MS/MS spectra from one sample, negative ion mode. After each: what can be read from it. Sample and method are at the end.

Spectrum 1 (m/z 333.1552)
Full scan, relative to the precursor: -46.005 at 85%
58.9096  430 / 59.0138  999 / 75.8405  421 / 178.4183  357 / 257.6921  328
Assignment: Ion formula C15H25O8-; adduct and structure open. A better scan would help confirm this. Some main peaks are unassigned, so the spectrum may be mixed. Observed at 1098 s. CE 30.

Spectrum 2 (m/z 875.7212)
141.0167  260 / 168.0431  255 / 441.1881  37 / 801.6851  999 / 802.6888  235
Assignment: Ion formula probably C49H100N2O8P-. This ion alone may not settle the call. Estimated probability 0.58. The spectrum may be mixed. Observed at 1098 s. CE 30.
Peak assignments: 168.0431 = C4H11NO4P-; 801.6851 = C46H94N2O6P- (loss of C3H6O2)

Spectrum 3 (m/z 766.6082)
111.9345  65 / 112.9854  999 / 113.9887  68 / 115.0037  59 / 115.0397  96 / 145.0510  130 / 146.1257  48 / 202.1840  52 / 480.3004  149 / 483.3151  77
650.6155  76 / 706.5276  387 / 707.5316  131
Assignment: No confident formula. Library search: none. Observed at 1098 s. CE 30.

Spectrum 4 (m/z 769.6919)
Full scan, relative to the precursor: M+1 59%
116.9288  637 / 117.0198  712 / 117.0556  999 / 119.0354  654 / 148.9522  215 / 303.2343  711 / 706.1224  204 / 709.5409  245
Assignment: No confident formula. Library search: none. Observed at 1099 s. CE 30.

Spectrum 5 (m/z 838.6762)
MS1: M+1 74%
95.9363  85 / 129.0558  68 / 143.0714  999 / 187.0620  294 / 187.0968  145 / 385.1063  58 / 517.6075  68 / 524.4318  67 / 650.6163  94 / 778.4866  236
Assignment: No confident formula. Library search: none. Observed at 1099 s. CE 30.

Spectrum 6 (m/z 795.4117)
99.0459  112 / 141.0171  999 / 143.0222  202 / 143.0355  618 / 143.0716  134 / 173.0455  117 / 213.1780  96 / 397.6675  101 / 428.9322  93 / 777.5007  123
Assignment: No confident formula. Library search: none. The spectrum may be mixed. Observed at 1100 s. CE 30.

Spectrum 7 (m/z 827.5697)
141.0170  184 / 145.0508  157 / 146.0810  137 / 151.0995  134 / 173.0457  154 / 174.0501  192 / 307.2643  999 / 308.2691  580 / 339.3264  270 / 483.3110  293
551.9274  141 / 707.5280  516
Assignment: No confident formula. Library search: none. Observed at 1101 s. CE 30.

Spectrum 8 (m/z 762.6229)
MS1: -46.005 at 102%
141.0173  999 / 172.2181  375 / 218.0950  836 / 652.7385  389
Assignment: Ion formula probably C44H85NNaO7-. This ion alone may not settle the call. Estimated probability 0.61. Observed at 1101 s. CE 30.
Peak assignments: 141.0173 = C4H6NaO4-

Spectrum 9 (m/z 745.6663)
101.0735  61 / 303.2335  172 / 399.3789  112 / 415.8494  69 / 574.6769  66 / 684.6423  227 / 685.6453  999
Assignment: Mass differences fit C2H4O2 to 685.6453. Formula candidates: C43H89N2O7-, score 0.16. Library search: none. The spectrum may be mixed. Observed at 1103 s. CE 30.

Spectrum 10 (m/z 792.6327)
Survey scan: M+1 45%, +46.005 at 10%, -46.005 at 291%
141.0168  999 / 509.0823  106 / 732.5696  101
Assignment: Ion formula probably C45H87NNaO8-. This ion alone may not settle the call. Estimated probability 0.66. Observed at 1103 s. CE 30.
Peak assignments: 141.0168 = C4H6NaO4-

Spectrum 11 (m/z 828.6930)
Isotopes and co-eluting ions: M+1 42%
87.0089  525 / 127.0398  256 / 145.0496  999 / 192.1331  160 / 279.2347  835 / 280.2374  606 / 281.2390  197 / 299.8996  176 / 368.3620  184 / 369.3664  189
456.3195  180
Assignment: No confident formula. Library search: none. Observed at 1104 s. CE 30.

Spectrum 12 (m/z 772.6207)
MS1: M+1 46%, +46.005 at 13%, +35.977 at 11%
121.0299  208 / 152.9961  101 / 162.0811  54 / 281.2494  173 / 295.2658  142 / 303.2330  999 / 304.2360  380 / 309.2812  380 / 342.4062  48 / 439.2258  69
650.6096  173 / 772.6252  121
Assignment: Ion C44H87NO7P-, likely [M-H]- of C44H88NO7P; structure open. Class: Glycerophospholipids. Estimated probability 0.76. Observed at 1106 s. CE 30.
Peak assignments: 121.0299 = C7H5O2-; 152.9961 = C3H6O5P-; 281.2494 = C18H33O2-; 303.2330 = C20H31O2-; 650.6096 = C41H80NO4- (loss of C3H7O3P); 772.6252 = C44H87NO7P- precursor

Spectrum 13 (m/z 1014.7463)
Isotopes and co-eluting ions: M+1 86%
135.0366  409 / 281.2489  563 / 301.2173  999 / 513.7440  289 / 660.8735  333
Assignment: Ion formula probably C58H106NNaO9P-. This ion alone may not settle the call. Estimated probability 0.66. Observed at 1110 s. CE 30.
Peak assignments: 281.2489 = C18H33O2-; 301.2173 = C20H29O2-

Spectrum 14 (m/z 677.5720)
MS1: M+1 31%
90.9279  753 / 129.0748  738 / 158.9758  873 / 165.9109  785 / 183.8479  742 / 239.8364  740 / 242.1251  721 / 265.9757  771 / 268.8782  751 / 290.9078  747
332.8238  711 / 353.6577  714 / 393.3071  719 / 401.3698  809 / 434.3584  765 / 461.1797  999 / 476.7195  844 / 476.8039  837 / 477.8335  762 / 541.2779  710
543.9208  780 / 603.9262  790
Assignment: Likely inorganic or metal-containing ion. Estimated probability 0.65. Observed at 1117 s. CE 30.

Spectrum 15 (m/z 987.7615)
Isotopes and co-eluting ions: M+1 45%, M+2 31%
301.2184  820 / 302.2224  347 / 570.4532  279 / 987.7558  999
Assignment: Tentatively CCC=CCC=CCC=CCC=CCC=CCCCC(=O)OC(COC=CCCCCCCCCCCCCCCCC)COP(=O)(O)OCCNC(=O)CCCCCCCCCCCCCCC or a related isomer (C59H106NO8P, [M-H]-). Class: Glycerophospholipids. What was isolated is the M+1 isotope of that ion. Estimated probability 0.52. Observed at 1118 s. CE 30.

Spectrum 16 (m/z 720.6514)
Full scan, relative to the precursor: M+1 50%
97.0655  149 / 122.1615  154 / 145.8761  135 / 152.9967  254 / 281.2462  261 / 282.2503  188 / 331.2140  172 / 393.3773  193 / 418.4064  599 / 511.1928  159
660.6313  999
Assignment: Ion formula probably C45H86NO5-. A better scan would help confirm this. Estimated probability 0.86. Observed at 1119 s. CE 30.
Peak assignments: 97.0655 = C6H9O-; 418.4064 = C28H52NO-; 660.6313 = C43H82NO3- (loss of C2H4O2)

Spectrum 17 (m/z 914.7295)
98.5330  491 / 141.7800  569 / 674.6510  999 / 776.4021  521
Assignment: Ion formula C52H100NO11-; adduct and structure open. A better scan would help confirm this. Some main peaks are unassigned, so the spectrum may be mixed. Observed at 1124 s. CE 30.

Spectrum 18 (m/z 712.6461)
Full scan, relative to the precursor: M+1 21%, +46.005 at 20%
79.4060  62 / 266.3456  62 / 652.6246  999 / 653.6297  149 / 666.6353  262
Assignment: Ion C43H86NO6-, likely [M+CH3COO]- of C41H83NO4; structure open. Class: Sphingolipids. Estimated probability 0.96. Observed at 1126 s. CE 30.
Peak assignments: 652.6246 = C41H82NO4- (loss of C2H4O2)

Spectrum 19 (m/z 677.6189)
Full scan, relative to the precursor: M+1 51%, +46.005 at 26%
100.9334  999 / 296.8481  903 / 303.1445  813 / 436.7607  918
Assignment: Likely inorganic or metal-containing ion. Estimated probability 0.65. Observed at 1126 s. CE 30.

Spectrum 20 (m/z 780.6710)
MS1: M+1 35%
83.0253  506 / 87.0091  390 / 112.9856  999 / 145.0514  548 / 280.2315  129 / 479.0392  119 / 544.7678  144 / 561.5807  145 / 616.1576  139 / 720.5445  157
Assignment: No confident formula. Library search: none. Observed at 1127 s. CE 30.

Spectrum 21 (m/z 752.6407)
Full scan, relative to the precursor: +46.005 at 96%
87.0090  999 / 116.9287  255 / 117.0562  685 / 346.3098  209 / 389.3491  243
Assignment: No confident formula. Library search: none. Observed at 1127 s. CE 30.

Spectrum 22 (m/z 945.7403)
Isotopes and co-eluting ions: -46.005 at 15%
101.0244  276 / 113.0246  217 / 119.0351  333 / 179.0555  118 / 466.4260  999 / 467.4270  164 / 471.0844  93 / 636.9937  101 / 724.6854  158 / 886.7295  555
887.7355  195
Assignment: No confident formula. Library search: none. Observed at 1132 s. CE 30.

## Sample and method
Source: Caenorhabditis elegans
MS platform: Thermo Orbitrap ID-X Tribrid
Time: day 1 adult
Genotype: wild type
Material: whole worms (day 1 adults)
Medium: NGM plates with OP50, 51 mM NaCl
Method: negative mode lipidomics, C18
Run details: sample source: C.Elegans tissue
Study: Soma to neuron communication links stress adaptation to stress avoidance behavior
